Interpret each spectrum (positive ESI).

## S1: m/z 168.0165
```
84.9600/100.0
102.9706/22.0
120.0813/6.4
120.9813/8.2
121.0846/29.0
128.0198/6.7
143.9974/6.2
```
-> Likely inorganic or metal-containing ion. (p = 0.80). RT = 42 s

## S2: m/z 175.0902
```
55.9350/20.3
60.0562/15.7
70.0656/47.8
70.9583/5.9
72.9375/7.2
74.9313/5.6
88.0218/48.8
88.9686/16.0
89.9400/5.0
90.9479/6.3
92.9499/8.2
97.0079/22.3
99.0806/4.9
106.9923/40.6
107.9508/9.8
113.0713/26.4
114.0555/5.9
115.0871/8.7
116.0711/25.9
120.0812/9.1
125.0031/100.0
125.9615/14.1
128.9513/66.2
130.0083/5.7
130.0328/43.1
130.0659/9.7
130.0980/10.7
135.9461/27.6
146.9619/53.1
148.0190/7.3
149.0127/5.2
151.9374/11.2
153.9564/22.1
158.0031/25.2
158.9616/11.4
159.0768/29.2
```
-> Precursor loses C2H7N to 130.0328. Small ions: 115.0871 C5H11N2O+, 113.0713 C5H9N2O+, 70.0656 C4H8N+. Possible markers: 70.0656 (proline immonium). RT = 60 s

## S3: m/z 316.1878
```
56.0501/6.4 C3H6N+
60.0450/6.5 C2H6NO+
70.0655/60.1 C4H8N+
72.0812/46.3 C4H10N+
74.0604/11.7 C3H8NO+
84.0447/5.5 C4H6NO+
84.0811/46.8 C5H10N+
86.0966/100.0 C5H12N+
98.0967/5.1 C6H12N+
102.0552/5.3 C4H8NO2+
110.0718/4.6 C5H8N3+
113.0714/4.0 C5H9N2O+
116.0711/51.2 C5H10NO2+
120.0815/5.5 C8H10N+
128.0712/17.5 C6H10NO2+
128.1076/16.2 C7H14NO+
129.1028/11.2 C6H13N2O+
130.0869/24.0 C6H12NO2+
132.1024/7.2 C6H14NO2+
136.0765/5.8 C8H10NO+
141.0667/14.5 C6H9N2O2+
142.0870/4.6 C7H12NO2+
143.1185/4.2 C7H15N2O+
147.1131/4.2 C6H15N2O2+
157.0976/21.8 C7H13N2O2+
159.0768/7.6 C6H11N2O3+
173.1289/40.0 C8H17N2O2+
185.0931/15.9 C8H13N2O3+
201.1245/18.2 C9H17N2O3+
203.1034/6.4 C8H15N2O4+
219.1349/5.5 C9H19N2O4+ (loss of C5H7NO)
229.1551/17.0 C11H21N2O3+ (loss of C3H5NO2)
234.1494/13.5
250.9380/4.2
```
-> Tentatively Ser-Leu-Pro, CC(C)CC(NC(=O)C(N)CO)C(=O)N1CCCC1C(=O)O or a related isomer (C14H25N3O5, [M+H]+). Class: Carboxylic acids and derivatives. (p = 0.51). RT = 80 s.
Ranked candidates for C14H25N3O5 [M+H]+: Ser-Leu-Pro, CC(C)CC(NC(=O)C(N)CO)C(=O)N1CCCC1C(=O)O: 8%; Ser-Ile-Pro, CCC(C)C(NC(=O)C(N)CO)C(=O)N1CCCC1C(=O)O: 4%; none of these: 88%

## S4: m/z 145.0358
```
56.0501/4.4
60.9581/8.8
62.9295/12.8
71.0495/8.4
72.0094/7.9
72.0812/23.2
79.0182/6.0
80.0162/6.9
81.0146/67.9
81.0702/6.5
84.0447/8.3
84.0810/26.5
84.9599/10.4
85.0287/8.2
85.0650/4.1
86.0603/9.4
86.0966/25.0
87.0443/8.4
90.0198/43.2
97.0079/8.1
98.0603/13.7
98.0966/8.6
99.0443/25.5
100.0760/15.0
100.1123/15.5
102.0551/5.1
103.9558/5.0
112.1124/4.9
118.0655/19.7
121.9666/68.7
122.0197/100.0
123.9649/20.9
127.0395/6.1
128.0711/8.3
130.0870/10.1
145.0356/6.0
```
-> Small ions: 99.0443 C5H7O2+, 87.0443 C4H7O2+, 85.0287 C4H5O2+, 84.0447 C4H6NO+, 79.0182 C5H3O+, 71.0495 C4H7O+. RT = 107 s

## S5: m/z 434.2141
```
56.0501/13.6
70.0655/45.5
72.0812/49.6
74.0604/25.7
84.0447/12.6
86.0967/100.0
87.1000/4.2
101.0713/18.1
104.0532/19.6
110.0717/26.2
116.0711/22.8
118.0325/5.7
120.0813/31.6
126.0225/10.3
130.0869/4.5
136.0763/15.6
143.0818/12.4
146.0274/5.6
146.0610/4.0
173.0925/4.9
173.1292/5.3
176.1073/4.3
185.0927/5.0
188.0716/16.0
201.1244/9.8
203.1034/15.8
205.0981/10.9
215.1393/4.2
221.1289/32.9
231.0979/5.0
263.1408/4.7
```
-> Formula candidates: C18H32N3O9+ (score 0.45, explains 89%). Small ions: 173.1292 C8H17N2O2+, 143.0818 C6H11N2O2+, 136.0763 C8H10NO+, 120.0813 C8H10N+, 116.0711 C5H10NO2+, 110.0717 C5H8N3+, 101.0713 C4H9N2O+, 86.0967 C5H12N+, 84.0447 C4H6NO+, 74.0604 C3H8NO+, 72.0812 C4H10N+, 70.0655 C4H8N+, 56.0501 C3H6N+. Possible markers: 136.0763 (tyrosine immonium), 120.0813 (phenylalanine immonium), 110.0717 (histidine immonium). RT = 118 s

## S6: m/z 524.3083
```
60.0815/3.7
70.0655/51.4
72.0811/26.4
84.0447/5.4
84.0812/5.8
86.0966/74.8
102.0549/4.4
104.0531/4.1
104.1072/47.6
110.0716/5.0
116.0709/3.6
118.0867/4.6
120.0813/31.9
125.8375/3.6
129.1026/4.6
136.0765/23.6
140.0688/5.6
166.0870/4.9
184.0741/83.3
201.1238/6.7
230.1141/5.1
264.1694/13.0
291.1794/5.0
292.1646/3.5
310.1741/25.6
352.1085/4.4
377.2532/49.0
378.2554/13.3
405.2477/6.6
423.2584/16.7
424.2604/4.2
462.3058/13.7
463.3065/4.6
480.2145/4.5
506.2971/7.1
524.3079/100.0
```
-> Formula candidates: C25H42N5O7+ (score 0.13, explains 93%). Small ions: 166.0870 C9H12NO2+, 136.0765 C8H10NO+, 129.1026 C6H13N2O+, 120.0813 C8H10N+, 118.0867 C5H12NO2+, 110.0716 C5H8N3+, 104.1072 C5H14NO+, 102.0549 C4H8NO2+, 86.0966 C5H12N+, 84.0812 C5H10N+, 84.0447 C4H6NO+, 72.0811 C4H10N+, 70.0655 C4H8N+. Possible markers: 136.0765 (tyrosine immonium), 120.0813 (phenylalanine immonium), 104.1072 (choline). RT = 135 s

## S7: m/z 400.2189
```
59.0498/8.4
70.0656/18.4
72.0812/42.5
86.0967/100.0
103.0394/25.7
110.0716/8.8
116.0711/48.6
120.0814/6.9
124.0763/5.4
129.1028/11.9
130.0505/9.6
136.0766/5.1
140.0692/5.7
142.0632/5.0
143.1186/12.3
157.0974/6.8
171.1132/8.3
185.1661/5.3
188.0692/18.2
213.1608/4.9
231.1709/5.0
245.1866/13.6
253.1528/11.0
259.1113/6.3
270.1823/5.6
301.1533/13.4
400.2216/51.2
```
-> Small ions: 171.1132 C8H15N2O2+, 157.0974 C7H13N2O2+, 143.1186 C7H15N2O+, 136.0766 C8H10NO+, 130.0505 C5H8NO3+, 129.1028 C6H13N2O+, 124.0763 C7H10NO+, 120.0814 C8H10N+, 116.0711 C5H10NO2+, 110.0716 C5H8N3+, 103.0394 C4H7O3+, 86.0967 C5H12N+, 72.0812 C4H10N+, 70.0656 C4H8N+, 59.0498 C3H7O+. Possible markers: 86.0967 (leucine or isoleucine immonium), 70.0656 (proline immonium). RT = 155 s

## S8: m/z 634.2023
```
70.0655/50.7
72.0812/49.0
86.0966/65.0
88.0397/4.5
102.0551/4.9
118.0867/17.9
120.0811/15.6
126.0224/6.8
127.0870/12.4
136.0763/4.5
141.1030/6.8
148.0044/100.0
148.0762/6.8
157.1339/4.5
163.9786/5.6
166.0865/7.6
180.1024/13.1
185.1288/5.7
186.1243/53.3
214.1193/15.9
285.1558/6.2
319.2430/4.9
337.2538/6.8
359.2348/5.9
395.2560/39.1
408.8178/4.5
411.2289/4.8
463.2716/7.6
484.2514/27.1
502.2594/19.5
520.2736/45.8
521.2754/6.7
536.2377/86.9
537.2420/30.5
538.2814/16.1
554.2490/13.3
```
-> Small ions: 141.1030 C7H13N2O+, 127.0870 C6H11N2O+, 120.0811 C8H10N+, 118.0867 C5H12NO2+, 86.0966 C5H12N+, 72.0812 C4H10N+, 70.0655 C4H8N+. Possible markers: 120.0811 (phenylalanine immonium), 86.0966 (leucine or isoleucine immonium), 70.0655 (proline immonium). RT = 182 s

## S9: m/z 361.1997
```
81.0703/13.3 C6H9+
91.0543/11.5 C7H7+
93.0700/12.7 C7H9+
95.0858/15.0 C7H11+
97.0650/7.8 C6H9O+
105.0703/11.4 C8H9+
107.0858/15.4 C8H11+
109.1015/9.7 C8H13+
119.0860/13.4 C9H11+
121.0652/11.7 C8H9O+
123.0808/14.2 C8H11O+
131.0860/8.8 C10H11+
133.1017/9.9 C10H13+
135.0810/9.8 C9H11O+
145.1018/8.6 C11H13+
147.0811/11.8 C10H11O+
149.0967/10.3 C10H13O+
151.0758/18.4 C9H11O2+
155.0860/8.0 C12H11+
159.1170/8.1 C12H15+
161.0963/9.5 C11H13O+
162.0916/15.5
163.1121/8.0 C11H15O+
167.0707/8.5 C9H11O3+
169.0865/18.4 C9H13O3+
173.0968/17.3 C12H13O+
206.0820/12.9
220.0972/12.1
236.1286/63.9
238.1079/100.0
281.1538/11.2 C19H21O2+ (loss of C2H8O3)
291.1962/10.9 C18H27O3+ (loss of C3H2O2)
301.1550/7.8
317.1753/7.9 C19H25O4+ (loss of C2H4O)
345.1702/13.9 C20H25O5+ (loss of CH4)
361.2014/96.2 precursor
```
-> The ion is C21H29O5+. (p = 0.98). RT = 202 s.
Ranked candidates for C21H28O5 [M+H]+: CC12OCC3OC4=C5CC=C6CC(O)C(O)CC6(C)C5CCC4(CO1)C32: 8%; CC1OC2C(=O)C3C(CC=C4CC(O)C(O)CC43C)C3C(=O)CC1C23C: 5%; none of these: 87%

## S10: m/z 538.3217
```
75.0267/18.5 C3H7S+
81.0702/35.7 C6H9+
86.0967/41.2 C5H12N+
93.0702/18.0 C7H9+
95.0858/26.8 C7H11+
105.0702/13.6 C8H9+
107.0859/15.2 C8H11+
109.1016/22.5 C8H13+
119.0861/18.7 C9H11+
121.1017/31.9 C9H13+
126.0225/100.0 C2H8NO3S+
132.1026/65.7 C6H14NO2+
133.1019/18.0 C10H13+
135.1175/24.1 C10H15+
145.1019/14.8 C11H13+
147.1176/27.3 C11H15+
148.0046/15.9
149.1331/14.0 C11H17+
159.1170/38.7 C12H15+
161.1326/29.2 C12H17+
165.0917/51.1 C10H13O2+
173.1332/16.6 C13H17+
184.0744/17.2 C9H12O4+•
185.1332/17.9 C14H17+
187.1490/16.3 C14H19+
197.1335/13.5 C15H17+
199.1491/18.4 C15H19+
201.1648/16.7 C15H21+
211.1488/14.3 C16H19+
213.1649/13.8 C16H21+
215.1802/21.5 C16H23+
236.0591/28.9 C8H14NO5S+
239.1802/13.1 C18H23+
321.2585/44.8 C24H33+
502.2992/38.9 C29H44NO4S+ (loss of 2 H2O)
503.3028/14.5
```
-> Tentatively CC(CCC(O)C(C)C(=O)NCCS(=O)(=O)O)C1CCC2C3C(O)CC4CC(O)CCC4(C)C3CC(O)C12C or a related isomer (C29H51NO8S, [M+H-2H2O]+). Class: Steroids and steroid derivatives. A better scan would help confirm this. (p = 0.59). RT = 251 s

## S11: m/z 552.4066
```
60.0813/5.3 C3H10N+
86.0967/20.2 C5H12N+
104.1073/92.6 C5H14NO+
105.1107/4.2
125.0004/6.7 C2H6O4P+
184.0741/100.0 C5H15NO4P+
185.0776/5.1
534.3950/4.1 C28H57NO6P+ (loss of H2O)
552.4049/7.7 precursor
```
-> Likely formula C28H58NO7P ([M+H]+, ion C28H59NO7P+). Class: Glycerophospholipids. (p = 0.98). RT = 301 s

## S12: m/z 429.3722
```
85.0286/12.2 C4H5O2+
165.0915/100.0 C10H13O2+
166.0948/15.8
205.1231/5.1 C13H17O2+
```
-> Likely formula C29H48O2 ([M+H]+, ion C29H49O2+). Class: Prenol lipids. (p = 0.82). RT = 327 s.
Ranked candidates for C29H48O2 [M+H]+: Cc1c(C)c2c(c(C)c1O)CCC(C)(C=CCC(C)CCCC(C)CCCC(C)C)O2: 19%; Cc1c(C)c2c(c(C)c1O)CCC(C)(CCCC(C)CCCC(C)CCC1CC1C)O2: 5%; C=C(C)C(CCC(C)CCCC(C)C)CCC1(C)CCc2c(C)c(O)c(C)c(C)c2O1: 4%; CCCCCCCCCCCCCC=CCC1(C)CCc2c(C)c(O)c(C)c(C)c2O1: 3%; none of these: 69%

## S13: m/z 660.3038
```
59.0497/8.4 C3H7O+
273.1606/4.1 C16H21N2O2+
288.1474/7.7 C14H18N5O2+
299.1396/25.4 C17H19N2O3+
300.1431/5.0
301.1552/100.0 C17H21N2O3+
302.1588/19.3
313.2743/6.3
587.2875/4.9 C33H39N4O6+ (loss of C2H3NO2)
```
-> Likely formula C35H41N5O8 ([M+H]+, ion C35H42N5O8+). (p = 0.76). RT = 361 s

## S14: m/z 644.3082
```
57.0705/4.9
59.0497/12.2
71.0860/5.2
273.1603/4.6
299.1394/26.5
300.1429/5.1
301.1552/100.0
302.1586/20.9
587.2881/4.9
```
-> Small ions: 71.0860 C5H11+, 59.0497 C3H7O+. RT = 363 s

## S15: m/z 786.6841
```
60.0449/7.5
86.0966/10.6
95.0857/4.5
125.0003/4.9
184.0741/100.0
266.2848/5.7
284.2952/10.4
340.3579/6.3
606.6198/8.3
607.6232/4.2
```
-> Small ions: 86.0966 C5H12N+, 60.0449 C2H6NO+. RT = 366 s

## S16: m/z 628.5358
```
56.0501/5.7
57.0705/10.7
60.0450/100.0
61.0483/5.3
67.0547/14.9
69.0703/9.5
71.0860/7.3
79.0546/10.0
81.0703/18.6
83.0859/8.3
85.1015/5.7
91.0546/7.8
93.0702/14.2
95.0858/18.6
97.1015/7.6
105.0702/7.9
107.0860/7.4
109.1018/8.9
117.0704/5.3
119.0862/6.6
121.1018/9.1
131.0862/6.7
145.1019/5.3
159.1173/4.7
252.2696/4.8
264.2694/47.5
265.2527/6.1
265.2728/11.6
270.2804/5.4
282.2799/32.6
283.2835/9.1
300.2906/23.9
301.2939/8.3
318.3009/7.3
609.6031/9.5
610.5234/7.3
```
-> Formula candidates: C37H74NO4S+ (score 0.10, explains 88%). Small ions: 145.1019 C11H13+, 131.0862 C10H11+, 121.1018 C9H13+, 119.0862 C9H11+, 117.0704 C9H9+, 109.1018 C8H13+, 107.0860 C8H11+, 105.0702 C8H9+, 97.1015 C7H13+, 95.0858 C7H11+, 93.0702 C7H9+, 91.0546 C7H7+, 85.1015 C6H13+, 83.0859 C6H11+, 81.0703 C6H9+, 79.0546 C6H7+, 71.0860 C5H11+, 69.0703 C5H9+, 67.0547 C5H7+, 60.0450 C2H6NO+, 57.0705 C4H9+, 56.0501 C3H6N+. RT = 381 s

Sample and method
Sample origin: Mus musculus
Mass spectrometer: Q-Exactive
Material: feces
Study: assorted dataset
Accession: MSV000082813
